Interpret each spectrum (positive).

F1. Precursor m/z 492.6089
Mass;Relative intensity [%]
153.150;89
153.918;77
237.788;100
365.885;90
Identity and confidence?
Likely inorganic or metal-containing ion. Confidence 0.65. It comes off at 22.7 min. CE 55.

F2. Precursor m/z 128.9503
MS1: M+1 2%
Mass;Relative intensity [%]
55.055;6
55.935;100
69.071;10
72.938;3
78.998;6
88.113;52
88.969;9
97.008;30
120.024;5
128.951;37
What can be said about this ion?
Likely iron adduct ion: FeC2H3NO2+. Confidence 0.97. It comes off at 21.8 min. CE 55.

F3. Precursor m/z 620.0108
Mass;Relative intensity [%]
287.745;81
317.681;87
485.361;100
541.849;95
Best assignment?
Likely inorganic or metal-containing ion. Confidence 0.65. It comes off at 25.1 min. CE 55.

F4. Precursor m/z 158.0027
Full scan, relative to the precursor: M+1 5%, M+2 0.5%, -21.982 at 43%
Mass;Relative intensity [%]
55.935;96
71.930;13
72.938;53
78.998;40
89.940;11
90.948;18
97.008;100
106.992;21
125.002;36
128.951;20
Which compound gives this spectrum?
Losses from the precursor: C5H8 to 89.940. It comes off at 22.1 min. CE 55.

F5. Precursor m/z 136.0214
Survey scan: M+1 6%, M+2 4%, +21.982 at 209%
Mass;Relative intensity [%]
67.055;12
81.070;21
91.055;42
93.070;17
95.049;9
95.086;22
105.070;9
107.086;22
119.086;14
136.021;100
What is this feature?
Tentative composition C7H6NS+. Some main peaks are unassigned, so the spectrum may be mixed. It comes off at 22.2 min. CE 55.

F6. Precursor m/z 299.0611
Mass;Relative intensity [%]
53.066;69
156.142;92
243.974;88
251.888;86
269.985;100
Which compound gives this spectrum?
Likely inorganic or metal-containing ion. Confidence 0.65. It comes off at 25.1 min. CE 55.

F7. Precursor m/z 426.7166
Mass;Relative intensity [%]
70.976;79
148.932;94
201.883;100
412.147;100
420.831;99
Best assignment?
Likely inorganic or metal-containing ion. Confidence 0.65. It comes off at 23.8 min. CE 55.

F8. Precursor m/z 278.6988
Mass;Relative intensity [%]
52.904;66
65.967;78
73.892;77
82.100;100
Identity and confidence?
Likely inorganic or metal-containing ion. Confidence 0.65. It comes off at 22.6 min. CE 55.

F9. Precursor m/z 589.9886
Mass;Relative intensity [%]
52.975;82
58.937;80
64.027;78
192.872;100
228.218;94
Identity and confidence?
Likely inorganic or metal-containing ion. Confidence 0.65. It comes off at 24.1 min. CE 55.

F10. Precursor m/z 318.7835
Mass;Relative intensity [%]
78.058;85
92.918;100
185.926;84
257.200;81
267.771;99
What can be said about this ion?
Likely inorganic or metal-containing ion. Confidence 0.65. It comes off at 24.7 min. CE 55.

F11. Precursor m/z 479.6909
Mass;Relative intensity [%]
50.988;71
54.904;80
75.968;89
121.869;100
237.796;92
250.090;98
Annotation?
Likely inorganic or metal-containing ion. Confidence 0.65. It comes off at 23.5 min. CE 55.

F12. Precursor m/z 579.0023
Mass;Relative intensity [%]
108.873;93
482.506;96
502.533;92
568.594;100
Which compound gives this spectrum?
Likely inorganic or metal-containing ion. Confidence 0.65. It comes off at 23.7 min. CE 55.

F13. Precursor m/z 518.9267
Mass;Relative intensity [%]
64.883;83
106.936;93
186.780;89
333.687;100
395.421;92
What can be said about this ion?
Likely inorganic or metal-containing ion. Confidence 0.65. It comes off at 22.8 min. CE 55.

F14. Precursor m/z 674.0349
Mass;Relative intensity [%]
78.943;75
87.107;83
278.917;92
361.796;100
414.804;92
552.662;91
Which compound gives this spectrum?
Likely inorganic or metal-containing ion. Confidence 0.65. It comes off at 24.1 min. CE 55.

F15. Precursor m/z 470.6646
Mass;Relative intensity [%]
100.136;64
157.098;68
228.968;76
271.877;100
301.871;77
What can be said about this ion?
Likely inorganic or metal-containing ion. Confidence 0.65. It comes off at 22.5 min. CE 55.

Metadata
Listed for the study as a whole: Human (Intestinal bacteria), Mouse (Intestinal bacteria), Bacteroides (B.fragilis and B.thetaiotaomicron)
Acquired on: Thermo Q-Exactive HF
Preparation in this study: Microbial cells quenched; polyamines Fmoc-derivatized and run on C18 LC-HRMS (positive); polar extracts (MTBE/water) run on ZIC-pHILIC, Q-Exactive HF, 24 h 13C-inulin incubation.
Time: 24 h
Material: microbial cells
Method: Fmoc-derivatization-LC-HRMS
Treatment: 13C-labelled inulin tracer
Title: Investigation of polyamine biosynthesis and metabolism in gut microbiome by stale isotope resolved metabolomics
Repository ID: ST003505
